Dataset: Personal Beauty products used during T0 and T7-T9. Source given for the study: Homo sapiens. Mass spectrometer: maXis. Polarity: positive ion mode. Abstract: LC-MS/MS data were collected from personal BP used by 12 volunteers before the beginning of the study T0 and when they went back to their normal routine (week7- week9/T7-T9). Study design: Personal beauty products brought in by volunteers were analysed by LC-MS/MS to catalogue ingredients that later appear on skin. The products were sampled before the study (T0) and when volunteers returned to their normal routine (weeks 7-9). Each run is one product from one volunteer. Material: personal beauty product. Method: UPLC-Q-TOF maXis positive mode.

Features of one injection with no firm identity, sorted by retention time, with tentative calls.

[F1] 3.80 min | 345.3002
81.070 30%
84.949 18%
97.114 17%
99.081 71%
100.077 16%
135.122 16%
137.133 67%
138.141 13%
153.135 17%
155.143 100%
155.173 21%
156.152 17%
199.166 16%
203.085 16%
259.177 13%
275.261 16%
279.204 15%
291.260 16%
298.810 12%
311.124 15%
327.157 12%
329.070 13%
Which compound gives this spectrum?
Best ion formula, uncertain: C20H41O4+.

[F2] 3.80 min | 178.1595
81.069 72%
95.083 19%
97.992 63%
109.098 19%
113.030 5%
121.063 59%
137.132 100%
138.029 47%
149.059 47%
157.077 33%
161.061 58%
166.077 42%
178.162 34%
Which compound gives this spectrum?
Best ion formula, uncertain: C12H20N+. Much of the strong signal is not assigned to this ion.

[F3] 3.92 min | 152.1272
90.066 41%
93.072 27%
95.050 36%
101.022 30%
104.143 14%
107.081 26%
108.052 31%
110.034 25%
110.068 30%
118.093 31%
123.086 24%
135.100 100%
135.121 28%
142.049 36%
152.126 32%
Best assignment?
Ion formula C6H18NO3+; adduct and structure open. A better scan would help confirm this. Much of the strong signal is not assigned to this ion.

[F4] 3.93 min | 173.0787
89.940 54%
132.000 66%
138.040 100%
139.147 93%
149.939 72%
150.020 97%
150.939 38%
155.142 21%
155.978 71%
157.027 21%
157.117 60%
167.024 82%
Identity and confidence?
Losses from the precursor: H2O + NH3 to 138.040.

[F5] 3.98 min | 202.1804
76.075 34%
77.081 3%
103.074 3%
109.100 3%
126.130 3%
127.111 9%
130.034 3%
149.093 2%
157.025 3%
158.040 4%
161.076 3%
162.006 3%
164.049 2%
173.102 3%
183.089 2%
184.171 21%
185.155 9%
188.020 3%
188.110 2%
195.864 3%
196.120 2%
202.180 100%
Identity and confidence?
Best ion formula, uncertain: C11H24NO2+. A better scan would help confirm this.
Peak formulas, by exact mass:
- 76.075 = C3H10NO+
- 103.074 = C5H11O2+ loss of C6H13N
- 109.100 = C8H13+ loss of C3H11NO2
- 127.111 = C8H15O+ loss of C3H9NO
- 184.171 = C11H22NO+ loss of H2O
- 185.155 = C11H21O2+ loss of NH3
- 202.180 = C11H24NO2+ precursor
Possible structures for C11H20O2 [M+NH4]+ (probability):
- delta-Undecalactone, CCCCCCC1CCCC(=O)O1 (0.11)
- gamma-Undecalactone, CCCCCCCC1CCC(=O)O1 (0.04)
- CCCCCCC1(C)CCC(=O)O1 (0.04)
- something else (0.81)

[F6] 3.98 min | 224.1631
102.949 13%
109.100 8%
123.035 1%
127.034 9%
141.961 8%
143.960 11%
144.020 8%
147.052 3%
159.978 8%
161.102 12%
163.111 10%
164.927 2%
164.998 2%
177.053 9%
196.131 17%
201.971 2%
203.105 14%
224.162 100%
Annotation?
Best ion formula, uncertain: C11H23NNaO2+. This ion alone may not settle the call.

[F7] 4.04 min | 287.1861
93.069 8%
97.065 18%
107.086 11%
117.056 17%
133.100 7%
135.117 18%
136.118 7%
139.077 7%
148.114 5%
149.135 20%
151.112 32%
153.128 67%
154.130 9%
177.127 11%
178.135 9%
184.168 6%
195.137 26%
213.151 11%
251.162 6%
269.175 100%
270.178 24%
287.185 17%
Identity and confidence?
Best ion formula, uncertain: C15H27O5+.
Peak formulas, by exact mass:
- 93.069 = C7H9+
- 97.065 = C6H9O+
- 107.086 = C8H11+
- 133.100 = C10H13+
- 135.117 = C10H15+
- 151.112 = C10H15O+
- 153.128 = C10H17O+
- 177.127 = C12H17O+
- 195.137 = C12H19O2+ loss of C3H8O3
- 251.162 = C15H23O3+ loss of 2 H2O
- 269.175 = C15H25O4+ loss of H2O
- 287.185 = C15H27O5+ precursor

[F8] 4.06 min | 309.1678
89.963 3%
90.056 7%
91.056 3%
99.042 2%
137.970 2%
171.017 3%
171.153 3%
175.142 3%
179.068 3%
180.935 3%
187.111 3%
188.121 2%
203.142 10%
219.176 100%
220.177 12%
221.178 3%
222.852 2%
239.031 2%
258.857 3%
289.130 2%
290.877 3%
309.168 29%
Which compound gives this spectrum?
Best ion formula, uncertain: C15H26NaO5+. This ion alone may not settle the call.

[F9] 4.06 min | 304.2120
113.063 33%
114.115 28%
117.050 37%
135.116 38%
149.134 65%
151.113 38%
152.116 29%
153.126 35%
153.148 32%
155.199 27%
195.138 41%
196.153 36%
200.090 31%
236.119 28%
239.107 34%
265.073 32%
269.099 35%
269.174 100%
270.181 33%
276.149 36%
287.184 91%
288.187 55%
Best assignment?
Best ion formula, uncertain: C15H30NO5+. Much of the strong signal is not assigned to this ion.

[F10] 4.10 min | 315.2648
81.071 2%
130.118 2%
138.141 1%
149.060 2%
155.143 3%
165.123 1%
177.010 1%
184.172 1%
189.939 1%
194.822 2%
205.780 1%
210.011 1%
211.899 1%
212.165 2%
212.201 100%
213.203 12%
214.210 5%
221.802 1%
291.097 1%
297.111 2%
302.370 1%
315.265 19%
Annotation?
Ion formula C17H35N2O3+; adduct and structure open. A better scan would help confirm this.
Peak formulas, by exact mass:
- 212.201 = C13H26NO+
- 315.265 = C17H35N2O3+ precursor
Possible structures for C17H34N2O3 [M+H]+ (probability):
- 2-[3-(decanoylamino)propyl-dimethylazaniumyl]acetate, CCCCCCCCCC(=O)NCCC[N+](C)(C)CC(=O)[O-] (0.47)
- something else (0.53)

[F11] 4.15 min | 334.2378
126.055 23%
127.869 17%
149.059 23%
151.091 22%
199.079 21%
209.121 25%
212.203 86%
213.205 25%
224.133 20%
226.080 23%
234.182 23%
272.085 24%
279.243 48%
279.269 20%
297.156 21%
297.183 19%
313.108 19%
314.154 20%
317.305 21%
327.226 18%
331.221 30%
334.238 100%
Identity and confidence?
Best ion formula, uncertain: C20H32NO3+. Much of the strong signal is not assigned to this ion.

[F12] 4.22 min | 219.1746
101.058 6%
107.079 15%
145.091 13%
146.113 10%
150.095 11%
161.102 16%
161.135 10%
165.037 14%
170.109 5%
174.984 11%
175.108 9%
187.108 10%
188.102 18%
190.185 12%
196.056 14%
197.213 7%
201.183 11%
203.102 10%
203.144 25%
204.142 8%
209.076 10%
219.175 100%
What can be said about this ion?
Best ion formula, uncertain: C15H23O+. This ion alone may not settle the call. Much of the strong signal is not assigned to this ion.

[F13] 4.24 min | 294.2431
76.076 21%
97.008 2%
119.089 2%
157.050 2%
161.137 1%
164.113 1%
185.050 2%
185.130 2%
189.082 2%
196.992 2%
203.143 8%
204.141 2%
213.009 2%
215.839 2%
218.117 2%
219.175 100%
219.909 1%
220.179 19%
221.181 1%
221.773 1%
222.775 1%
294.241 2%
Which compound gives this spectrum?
Small ions: 76.076 C3H10NO+. Candidate ion formulas, none certain: C18H32NO2+ 0.27.

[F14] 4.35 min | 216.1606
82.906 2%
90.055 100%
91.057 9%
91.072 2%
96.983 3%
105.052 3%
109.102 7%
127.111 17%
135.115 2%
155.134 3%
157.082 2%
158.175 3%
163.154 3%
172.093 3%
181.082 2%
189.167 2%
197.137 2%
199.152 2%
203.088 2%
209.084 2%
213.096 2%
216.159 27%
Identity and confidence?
Small ions: 109.102 C8H13+, 90.055 C3H8NO2+. Candidate ion formulas, none certain: C11H22NO3+ 0.50. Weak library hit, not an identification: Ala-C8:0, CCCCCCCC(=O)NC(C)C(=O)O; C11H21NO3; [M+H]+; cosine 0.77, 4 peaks.

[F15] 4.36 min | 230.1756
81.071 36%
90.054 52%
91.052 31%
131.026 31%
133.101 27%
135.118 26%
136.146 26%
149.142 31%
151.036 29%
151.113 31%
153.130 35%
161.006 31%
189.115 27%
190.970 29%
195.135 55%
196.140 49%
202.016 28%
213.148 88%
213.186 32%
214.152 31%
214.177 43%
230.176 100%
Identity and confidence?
Ion formula C12H24NO3+; adduct and structure open.

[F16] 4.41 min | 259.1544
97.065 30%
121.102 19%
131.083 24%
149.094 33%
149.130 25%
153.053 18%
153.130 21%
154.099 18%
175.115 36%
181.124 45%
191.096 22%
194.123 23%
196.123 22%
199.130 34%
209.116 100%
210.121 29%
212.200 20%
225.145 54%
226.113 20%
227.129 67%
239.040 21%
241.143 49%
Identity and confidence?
Best ion formula, uncertain: C13H23O5+. Much of the strong signal is not assigned to this ion.

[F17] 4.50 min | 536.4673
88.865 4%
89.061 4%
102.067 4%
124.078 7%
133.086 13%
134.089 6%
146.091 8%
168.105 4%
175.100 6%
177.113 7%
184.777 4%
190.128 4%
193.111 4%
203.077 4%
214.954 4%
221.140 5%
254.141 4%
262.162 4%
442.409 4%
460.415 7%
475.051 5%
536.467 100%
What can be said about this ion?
Small ions: 146.091 C5H12N3O2+, 89.061 C4H9O2+.

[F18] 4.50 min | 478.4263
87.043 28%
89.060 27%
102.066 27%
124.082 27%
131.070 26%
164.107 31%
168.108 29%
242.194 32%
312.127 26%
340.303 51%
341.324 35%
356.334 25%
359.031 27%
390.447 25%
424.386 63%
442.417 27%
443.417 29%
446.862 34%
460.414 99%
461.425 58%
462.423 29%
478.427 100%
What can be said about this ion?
Best ion formula, uncertain: C30H56NO3+. Much of the strong signal is not assigned to this ion.

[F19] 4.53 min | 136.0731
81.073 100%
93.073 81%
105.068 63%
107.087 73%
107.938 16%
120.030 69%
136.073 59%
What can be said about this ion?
Best ion formula, uncertain: C6H11NNaO+. This ion alone may not settle the call. Much of the strong signal is not assigned to this ion.

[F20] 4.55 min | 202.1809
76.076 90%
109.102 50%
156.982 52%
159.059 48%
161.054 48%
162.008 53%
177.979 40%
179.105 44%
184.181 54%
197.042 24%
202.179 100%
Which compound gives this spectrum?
Best ion formula, uncertain: C11H24NO2+. Much of the strong signal is not assigned to this ion.

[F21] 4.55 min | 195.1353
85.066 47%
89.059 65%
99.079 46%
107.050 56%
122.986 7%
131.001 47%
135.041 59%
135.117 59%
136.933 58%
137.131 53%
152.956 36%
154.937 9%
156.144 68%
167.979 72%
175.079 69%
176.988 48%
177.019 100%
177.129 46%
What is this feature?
Ion formula C10H20NaO2+; adduct and structure open. This ion alone may not settle the call.

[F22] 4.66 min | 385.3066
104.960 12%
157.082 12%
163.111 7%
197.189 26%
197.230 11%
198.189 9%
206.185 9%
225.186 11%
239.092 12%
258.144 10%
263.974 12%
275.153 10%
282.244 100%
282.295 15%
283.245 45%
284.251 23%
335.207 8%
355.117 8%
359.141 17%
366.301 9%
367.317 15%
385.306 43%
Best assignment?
Best ion formula, uncertain: C21H41N2O4+.
